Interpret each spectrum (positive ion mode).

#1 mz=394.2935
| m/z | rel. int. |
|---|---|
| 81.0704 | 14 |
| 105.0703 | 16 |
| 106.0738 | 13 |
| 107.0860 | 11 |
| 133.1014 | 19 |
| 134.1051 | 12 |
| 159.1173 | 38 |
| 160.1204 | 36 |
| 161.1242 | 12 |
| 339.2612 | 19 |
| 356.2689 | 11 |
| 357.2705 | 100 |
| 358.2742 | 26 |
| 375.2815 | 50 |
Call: Low-mass fragments fit 159.1173 C12H15+, 133.1014 C10H13+, 107.0860 C8H11+, 105.0703 C8H9+, 81.0704 C6H9+. Retention 5.3 min.

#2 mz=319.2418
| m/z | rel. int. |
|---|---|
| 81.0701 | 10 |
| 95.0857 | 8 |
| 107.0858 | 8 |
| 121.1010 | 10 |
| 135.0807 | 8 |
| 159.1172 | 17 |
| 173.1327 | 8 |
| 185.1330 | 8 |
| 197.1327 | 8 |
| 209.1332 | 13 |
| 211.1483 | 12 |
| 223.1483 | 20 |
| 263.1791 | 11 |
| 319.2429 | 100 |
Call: Tentative composition C24H31+. Retention 5.2 min.
Peak assignments: 319.2429: C24H31+ precursor; 263.1791: C20H23+; 223.1483: C17H19+; 211.1483: C16H19+; 209.1332: C16H17+; 197.1327: C15H17+; 185.1330: C14H17+; 173.1327: C13H17+; 159.1172: C12H15+; 121.1010: C9H13+; 107.0858: C8H11+; 95.0857: C7H11+; 81.0701: C6H9+

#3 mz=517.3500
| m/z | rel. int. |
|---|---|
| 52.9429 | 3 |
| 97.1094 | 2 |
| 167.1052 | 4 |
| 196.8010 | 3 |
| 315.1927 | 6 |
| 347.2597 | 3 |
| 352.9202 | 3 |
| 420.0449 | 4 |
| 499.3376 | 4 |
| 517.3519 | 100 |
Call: Tentative composition C26H49N2O8+. A better scan would help confirm this. Retention 5.3 min.

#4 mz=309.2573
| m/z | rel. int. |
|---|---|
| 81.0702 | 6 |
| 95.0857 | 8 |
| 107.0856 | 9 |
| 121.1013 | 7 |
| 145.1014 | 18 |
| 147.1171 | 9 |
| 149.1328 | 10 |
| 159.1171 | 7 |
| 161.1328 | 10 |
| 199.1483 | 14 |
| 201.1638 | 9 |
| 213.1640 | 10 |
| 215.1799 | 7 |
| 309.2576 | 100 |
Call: Tentative composition C23H33+. A better scan would help confirm this. Retention 5.2 min.
Peak assignments: 309.2576: C23H33+ precursor; 215.1799: C16H23+; 213.1640: C16H21+; 201.1638: C15H21+; 199.1483: C15H19+; 161.1328: C12H17+; 159.1171: C12H15+; 149.1328: C11H17+; 147.1171: C11H15+; 145.1014: C11H13+; 121.1013: C9H13+; 107.0856: C8H11+; 95.0857: C7H11+; 81.0702: C6H9+

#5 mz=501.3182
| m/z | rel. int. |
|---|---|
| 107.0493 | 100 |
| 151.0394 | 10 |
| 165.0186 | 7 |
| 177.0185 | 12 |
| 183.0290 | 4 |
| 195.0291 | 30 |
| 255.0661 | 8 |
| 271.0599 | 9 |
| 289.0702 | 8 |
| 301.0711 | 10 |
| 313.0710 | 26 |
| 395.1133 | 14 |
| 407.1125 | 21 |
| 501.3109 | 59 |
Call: Low-mass fragments fit 107.0493 C7H7O+. Formula candidates: C23H50O9P+ (68% of fragment height). Retention 5.3 min.

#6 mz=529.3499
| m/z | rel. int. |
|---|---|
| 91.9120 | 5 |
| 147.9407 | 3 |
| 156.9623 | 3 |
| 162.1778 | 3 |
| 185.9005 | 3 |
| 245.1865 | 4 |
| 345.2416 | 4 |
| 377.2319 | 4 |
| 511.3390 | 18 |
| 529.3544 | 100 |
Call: Mass differences fit H2O to 511.3390. Formula candidates: C30H50NaO6+ (42% of fragment height). Retention 5.2 min.

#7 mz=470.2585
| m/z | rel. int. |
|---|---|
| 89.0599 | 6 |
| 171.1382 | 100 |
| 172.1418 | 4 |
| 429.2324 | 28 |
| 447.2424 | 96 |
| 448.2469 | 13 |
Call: Low-mass fragments fit 171.1382 C10H19O2+, 89.0599 C4H9O2+. Retention 5.2 min.

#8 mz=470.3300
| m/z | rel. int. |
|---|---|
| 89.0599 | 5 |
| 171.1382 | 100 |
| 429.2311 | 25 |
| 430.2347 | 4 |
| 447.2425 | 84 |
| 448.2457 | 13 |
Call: Low-mass fragments fit 171.1382 C10H19O2+, 89.0599 C4H9O2+. Retention 5.2 min.

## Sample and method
Source: Rattus norvegicus
MS platform: Q Exactive
Preparation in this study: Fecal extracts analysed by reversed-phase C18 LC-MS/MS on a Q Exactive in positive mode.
Run details: material: feces; setting: chronic disruption of rhythms; treatment: control diet
Project: ONR Primary - Rat - fecal
Accession: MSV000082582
